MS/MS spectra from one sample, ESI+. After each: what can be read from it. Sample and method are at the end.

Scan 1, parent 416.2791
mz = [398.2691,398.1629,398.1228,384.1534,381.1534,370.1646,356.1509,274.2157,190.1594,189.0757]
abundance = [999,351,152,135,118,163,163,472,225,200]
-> Not annotated. Retention time: 4.7 min.

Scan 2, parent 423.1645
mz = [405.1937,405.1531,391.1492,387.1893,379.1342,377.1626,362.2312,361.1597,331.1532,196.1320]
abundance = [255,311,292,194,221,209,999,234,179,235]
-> Neutral losses: H2O to 405.1531. Retention time: 4.7 min.

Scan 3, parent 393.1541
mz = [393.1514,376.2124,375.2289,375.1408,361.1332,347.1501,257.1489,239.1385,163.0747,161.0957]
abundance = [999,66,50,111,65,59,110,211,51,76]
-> Best ion formula, uncertain: C20H25O8+. Retention time: 4.7 min.

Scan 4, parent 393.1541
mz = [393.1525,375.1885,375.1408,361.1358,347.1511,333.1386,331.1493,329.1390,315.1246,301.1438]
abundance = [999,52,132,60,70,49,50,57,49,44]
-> Best ion formula, uncertain: C20H25O8+. This scan alone may not settle the call. Retention time: 4.8 min.

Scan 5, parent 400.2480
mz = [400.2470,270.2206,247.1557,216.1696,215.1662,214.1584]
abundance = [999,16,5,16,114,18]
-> Best ion formula, uncertain: C24H34NO4+. This scan alone may not settle the call. Confidence 0.79. Retention time: 4.8 min.
Peak assignments: 214.1584 = C15H20N+ loss of C9H14O4; 215.1662 = C15H21N+•; 270.2206 = C19H28N+ loss of C5H6O4; 400.2470 = C24H34NO4+ (precursor)

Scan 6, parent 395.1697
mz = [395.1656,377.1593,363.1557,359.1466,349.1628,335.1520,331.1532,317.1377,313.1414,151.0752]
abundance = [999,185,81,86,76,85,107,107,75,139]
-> Neutral losses: 2 H2O to 359.1466, CH2O2 to 349.1628, CH2O2 + H2O to 331.1532. Small ions: 151.0752 C9H11O2+. Retention time: 4.9 min.

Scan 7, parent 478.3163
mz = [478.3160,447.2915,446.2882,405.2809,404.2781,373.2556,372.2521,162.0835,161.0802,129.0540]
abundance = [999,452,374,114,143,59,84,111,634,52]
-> Ion C27H44NO6+, likely [M+H]+ of C27H43NO6; structure open. Confidence 0.86. Retention time: 5.4 min.
Peak assignments: 129.0540 = C6H9O3+; 161.0802 = C7H13O4+; 372.2521 = C23H34NO3+ loss of C4H10O3; 404.2781 = C24H38NO4+ loss of C3H6O2; 446.2882 = C26H40NO5+ loss of CH4O; 478.3160 = C27H44NO6+ (precursor)

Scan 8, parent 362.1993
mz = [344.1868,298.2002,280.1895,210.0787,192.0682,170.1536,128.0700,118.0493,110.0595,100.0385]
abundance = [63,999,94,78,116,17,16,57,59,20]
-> Best ion formula, uncertain: C17H32NO5S+. This scan alone may not settle the call. Confidence 0.79. Retention time: 5.5 min.
Peak assignments: 110.0595 = C6H8NO+; 118.0493 = C4H8NO3+; 192.0682 = C7H14NO3S+ loss of C10H18O2; 210.0787 = C7H16NO4S+ loss of C10H16O; 280.1895 = C16H26NO3+ loss of CH6O2S; 298.2002 = C16H28NO4+ loss of CH4OS; 344.1868 = C17H30NO4S+ loss of H2O

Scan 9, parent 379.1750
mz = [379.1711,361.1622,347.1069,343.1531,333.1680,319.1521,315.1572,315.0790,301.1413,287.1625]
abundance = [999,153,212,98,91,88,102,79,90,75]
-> Neutral losses: H2O to 361.1622, 2 H2O to 343.1531, CH2O2 to 333.1680, CH2O2 + H2O to 315.1572. Retention time: 5.5 min.

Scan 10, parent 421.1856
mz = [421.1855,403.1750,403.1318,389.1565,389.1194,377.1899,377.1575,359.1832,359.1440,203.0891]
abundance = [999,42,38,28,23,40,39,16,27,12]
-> Ion formula C22H29O8+; adduct and structure open. This scan alone may not settle the call. Retention time: 5.6 min.

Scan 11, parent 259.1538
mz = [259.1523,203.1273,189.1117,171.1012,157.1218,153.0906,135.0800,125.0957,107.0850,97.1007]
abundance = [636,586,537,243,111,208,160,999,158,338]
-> Ion C13H23O5+, likely [M+H]+ of C13H22O5; structure open. Confidence 0.70. Retention time: 5.6 min.
Peak assignments: 97.1007 = C7H13+ loss of C6H10O5; 107.0850 = C8H11+ loss of C5H12O5; 125.0957 = C8H13O+ loss of C5H10O4; 135.0800 = C9H11O+ loss of C4H12O4; 153.0906 = C9H13O2+ loss of C4H10O3; 157.1218 = C9H17O2+ loss of C4H6O3; 171.1012 = C9H15O3+ loss of C4H8O2; 189.1117 = C9H17O4+ loss of C4H6O; 203.1273 = C10H19O4+ loss of C3H4O; 259.1523 = C13H23O5+ (precursor)

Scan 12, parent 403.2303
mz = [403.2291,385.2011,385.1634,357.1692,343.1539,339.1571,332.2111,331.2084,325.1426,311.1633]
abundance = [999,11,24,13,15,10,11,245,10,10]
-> Ion formula C18H36NaO8+; adduct and structure open. This scan alone may not settle the call. Confidence 0.93. Retention time: 5.8 min.
Peak assignments: 331.2084 = C15H32NaO6+ loss of C3H4O2; 403.2291 = C18H36NaO8+ (precursor)

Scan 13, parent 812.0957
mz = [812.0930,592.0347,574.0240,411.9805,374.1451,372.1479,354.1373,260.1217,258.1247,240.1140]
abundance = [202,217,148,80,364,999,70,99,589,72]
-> No annotation. Retention time: 6.1 min.

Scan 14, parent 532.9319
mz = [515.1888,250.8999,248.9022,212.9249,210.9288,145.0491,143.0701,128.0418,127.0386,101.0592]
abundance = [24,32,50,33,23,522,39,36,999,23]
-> Small ions: 145.0491 C6H9O4+, 127.0386 C6H7O3+. Retention time: 6.3 min.

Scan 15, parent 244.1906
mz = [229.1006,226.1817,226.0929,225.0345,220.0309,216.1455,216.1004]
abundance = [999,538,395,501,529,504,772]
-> Ion formula C13H26NO3+; adduct and structure open. This scan alone may not settle the call. Retention time: 6.4 min.

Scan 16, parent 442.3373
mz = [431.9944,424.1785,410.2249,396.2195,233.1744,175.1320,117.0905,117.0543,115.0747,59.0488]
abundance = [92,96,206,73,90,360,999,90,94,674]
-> Likely PPG (7), CC(O)COC(C)COC(C)COC(C)COC(C)COC(C)COC(C)CO (C21H44O8, [M+NH4]+). Likely class: Organooxygen compounds. Confidence 0.83. Retention time: 6.5 min.
Structure candidates for C21H44O8 [M+NH4]+, most likely first: 0.83 PPG (7), CC(O)COC(C)COC(C)COC(C)COC(C)COC(C)COC(C)CO; 0.17 something else
Peak assignments: 59.0488 = C3H7O+; 115.0747 = C6H11O2+; 117.0543 = C5H9O3+; 117.0905 = C6H13O2+; 175.1320 = C9H19O3+; 233.1744 = C12H25O4+

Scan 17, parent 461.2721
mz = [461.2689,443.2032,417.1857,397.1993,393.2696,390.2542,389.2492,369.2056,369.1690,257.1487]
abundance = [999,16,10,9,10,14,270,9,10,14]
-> Ion C21H42NaO9+, likely [M+Na]+ of C21H42O9; structure open. This scan alone may not settle the call. Confidence 0.92. Retention time: 6.5 min.
Structure candidates for C21H42O9 [M+Na]+, most likely first: 0.42 CCCCCCOCCOCCOCCOCCOCCOCCOCCC(=O)O; 0.06 CC(O)COC(C)COC(C)COC(C)COC(C)COC(C)COCCC(=O)O; 0.52 something else
Peak assignments: 389.2492 = C18H38NaO7+ loss of C3H4O2; 461.2689 = C21H42NaO9+ (precursor)

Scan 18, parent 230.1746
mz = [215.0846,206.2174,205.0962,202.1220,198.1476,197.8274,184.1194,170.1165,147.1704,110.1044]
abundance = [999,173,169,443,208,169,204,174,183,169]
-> Ion formula C12H24NO3+; adduct and structure open. This scan alone may not settle the call. Retention time: 6.5 min.

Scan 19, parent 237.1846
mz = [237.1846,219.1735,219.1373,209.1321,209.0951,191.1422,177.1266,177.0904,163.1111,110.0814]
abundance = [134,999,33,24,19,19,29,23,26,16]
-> Tentatively CC1=CC2C(CC1=O)C(C)CC(O)C2C(C)C (C15H24O2, [M+H]+). Confidence 0.54. Retention time: 6.6 min.
Structure candidates for C15H24O2 [M+H]+, most likely first: 0.54 CC1=CC2C(CC1=O)C(C)CC(O)C2C(C)C; 0.03 CC1CCCC2=CC(=O)C(C(C)(C)O)CC21C; 0.03 10alpha-hydroxyamorph-4-en-3-one, CC1=CC2C(C(C)C)CCC(C)(O)C2CC1=O; 0.40 something else
Peak assignments: 219.1735 = C15H23O+ loss of H2O; 237.1846 = C15H25O2+ (precursor)

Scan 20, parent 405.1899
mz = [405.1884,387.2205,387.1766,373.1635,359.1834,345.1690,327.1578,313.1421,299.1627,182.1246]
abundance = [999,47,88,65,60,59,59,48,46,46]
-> Ion C22H29O7+, likely [M+H]+ of C22H28O7; structure open. Confidence 0.82. Retention time: 6.6 min.
Structure candidates for C22H28O7 [M+H]+, most likely first: 0.04 COC1=C(OC)C(=O)C2(C)C(C1)CC1OC(=O)CC3C(C)=C(OC)C(=O)C2C13C; 0.03 COC1=CC(C)C2CC3OC(=O)C(O)C4C(C)=C(OC)C(=O)C(C2(C)C1=O)C34C; 0.03 COC1=CC(C)C2CC3OC(=O)CC4(O)C(C)=C(OC)C(=O)C(C2(C)C1=O)C34C; 0.90 something else
Peak assignments: 299.1627 = C19H23O3+ loss of C3H6O4; 313.1421 = C19H21O4+ loss of C3H8O3; 327.1578 = C20H23O4+ loss of C2H6O3; 345.1690 = C20H25O5+ loss of C2H4O2; 359.1834 = C21H27O5+ loss of CH2O2; 373.1635 = C21H25O6+ loss of CH4O; 405.1884 = C22H29O7+ (precursor)

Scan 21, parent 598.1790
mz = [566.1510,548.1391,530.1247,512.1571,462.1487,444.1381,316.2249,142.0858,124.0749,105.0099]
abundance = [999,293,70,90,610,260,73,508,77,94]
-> Neutral losses: CH4O to 566.1510. Small ions: 142.0858 C7H12NO2+, 124.0749 C7H10NO+. Ranked ion formulas (unconfirmed): C27H33KN3O10+ 0.10. Retention time: 6.8 min.

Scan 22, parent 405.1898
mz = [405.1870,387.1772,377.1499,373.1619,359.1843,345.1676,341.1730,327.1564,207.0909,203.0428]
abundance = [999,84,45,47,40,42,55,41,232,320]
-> Ion formula C22H29O7+; adduct and structure open. This scan alone may not settle the call. Retention time: 6.8 min.

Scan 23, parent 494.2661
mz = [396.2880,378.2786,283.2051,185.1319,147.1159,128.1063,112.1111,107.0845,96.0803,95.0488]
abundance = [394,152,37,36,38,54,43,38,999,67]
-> Neutral losses: H3PO4 to 396.2880. Small ions: 128.1063 C7H14NO+, 96.0803 C6H10N+, 95.0488 C6H7O+. Retention time: 6.8 min.

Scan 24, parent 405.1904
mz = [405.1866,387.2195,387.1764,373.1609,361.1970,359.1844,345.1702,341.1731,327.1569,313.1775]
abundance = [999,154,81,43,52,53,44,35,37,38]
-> Neutral losses: CH2O2 to 359.1844, CH2O2 + H2O to 341.1731. Retention time: 6.9 min.

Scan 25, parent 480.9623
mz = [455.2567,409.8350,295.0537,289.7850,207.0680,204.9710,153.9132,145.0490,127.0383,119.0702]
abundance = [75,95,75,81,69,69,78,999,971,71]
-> Small ions: 145.0490 C6H9O4+, 127.0383 C6H7O3+, 119.0702 C5H11O3+. Retention time: 7.0 min.

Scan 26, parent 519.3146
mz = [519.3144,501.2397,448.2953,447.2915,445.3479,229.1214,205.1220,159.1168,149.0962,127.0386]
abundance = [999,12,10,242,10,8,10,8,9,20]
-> Ion C24H48NaO10+, likely [M+Na]+ of C24H48O10; structure open. Confidence 0.73. Retention time: 7.2 min.
Structure candidates for C24H48O10 [M+Na]+, most likely first: 0.49 CCCCCCCOCCOCCOCCOCCOCCOCCOCCOCCC(=O)O; 0.51 something else
Peak assignments: 127.0386 = C6H7O3+; 205.1220 = C13H17O2+; 447.2915 = C21H44NaO8+ loss of C3H4O2; 519.3144 = C24H48NaO10+ (precursor)

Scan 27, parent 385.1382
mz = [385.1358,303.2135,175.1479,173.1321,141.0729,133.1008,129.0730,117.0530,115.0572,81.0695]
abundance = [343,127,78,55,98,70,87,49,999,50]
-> Small ions: 173.1321 C13H17+, 133.1008 C10H13+. Ranked ion formulas (unconfirmed): C23H26ClOS+ 0.10. Retention time: 7.2 min.

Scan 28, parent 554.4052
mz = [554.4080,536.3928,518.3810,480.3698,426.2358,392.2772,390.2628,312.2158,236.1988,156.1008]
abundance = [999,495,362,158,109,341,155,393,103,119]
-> Best ion formula, uncertain: C31H56NO7+. Confidence 0.81. Retention time: 7.3 min.
Peak assignments: 156.1008 = C8H14NO2+; 312.2158 = C17H30NO4+; 392.2772 = C23H38NO4+ loss of C8H18O3; 518.3810 = C31H52NO5+ loss of 2 H2O; 536.3928 = C31H54NO6+ loss of H2O; 554.4080 = C31H56NO7+ (precursor)

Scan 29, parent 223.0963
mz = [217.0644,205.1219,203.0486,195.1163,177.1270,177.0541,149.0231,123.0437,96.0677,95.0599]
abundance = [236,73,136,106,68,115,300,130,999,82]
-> Ion formula C12H15O4+; adduct and structure open. This scan alone may not settle the call. Retention time: 7.8 min.

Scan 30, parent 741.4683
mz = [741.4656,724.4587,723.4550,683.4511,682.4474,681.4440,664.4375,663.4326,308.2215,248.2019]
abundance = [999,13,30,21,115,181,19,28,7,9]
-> Neutral losses: H2O to 723.4550, C2H4O2 to 681.4440. Retention time: 7.8 min.

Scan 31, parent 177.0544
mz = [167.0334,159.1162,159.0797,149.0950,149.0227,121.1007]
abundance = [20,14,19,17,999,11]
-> Tentatively Monoethyl phthalate, CCOC(=O)c1ccccc1C(=O)O (C10H10O4, [M+H-H2O]+). Confidence 0.64. Retention time: 8.0 min.
Structure candidates for C10H10O4 [M+H-H2O]+, most likely first: 0.64 Monoethyl phthalate, CCOC(=O)c1ccccc1C(=O)O; 0.36 something else
Peak assignments: 149.0227 = C8H5O3+ loss of C2H4

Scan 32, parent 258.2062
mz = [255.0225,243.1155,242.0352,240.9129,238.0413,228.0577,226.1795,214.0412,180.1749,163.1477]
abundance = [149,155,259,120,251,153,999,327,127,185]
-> Best ion formula, uncertain: C14H28NO3+. This scan alone may not settle the call. Retention time: 8.0 min.

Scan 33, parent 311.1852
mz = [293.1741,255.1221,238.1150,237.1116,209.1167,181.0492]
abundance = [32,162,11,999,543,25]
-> Ion C17H27O5+, likely [M+H]+ of C17H26O5; structure open. Confidence 0.83. Retention time: 8.1 min.
Peak assignments: 209.1167 = C12H17O3+ loss of C5H10O2; 237.1116 = C13H17O4+ loss of C4H10O; 255.1221 = C13H19O5+ loss of C4H8

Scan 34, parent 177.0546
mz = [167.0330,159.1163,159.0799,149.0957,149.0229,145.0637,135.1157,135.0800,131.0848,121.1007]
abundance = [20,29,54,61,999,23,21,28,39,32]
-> Tentatively Monoethyl phthalate, CCOC(=O)c1ccccc1C(=O)O (C10H10O4, [M+H-H2O]+). Confidence 0.65. Retention time: 8.2 min.
Structure candidates for C10H10O4 [M+H-H2O]+, most likely first: 0.65 Monoethyl phthalate, CCOC(=O)c1ccccc1C(=O)O; 0.35 something else
Peak assignments: 149.0229 = C8H5O3+ loss of C2H4

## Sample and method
Source given for the study: environmental samples
Acquired on: LTQ Orbitrap Elite
Study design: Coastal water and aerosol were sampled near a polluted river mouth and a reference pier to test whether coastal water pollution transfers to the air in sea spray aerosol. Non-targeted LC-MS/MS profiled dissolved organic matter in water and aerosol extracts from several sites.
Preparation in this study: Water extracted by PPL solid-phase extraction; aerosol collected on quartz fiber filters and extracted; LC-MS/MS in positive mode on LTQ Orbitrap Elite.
This injection: method: LC-MS/MS positive mode, LTQ Orbitrap Elite; latitude and longitude as deposited: 32.87 N, 117.26 W; material: seawater or river water; setting: pier ocean water; extract: PPL solid-phase extraction
Data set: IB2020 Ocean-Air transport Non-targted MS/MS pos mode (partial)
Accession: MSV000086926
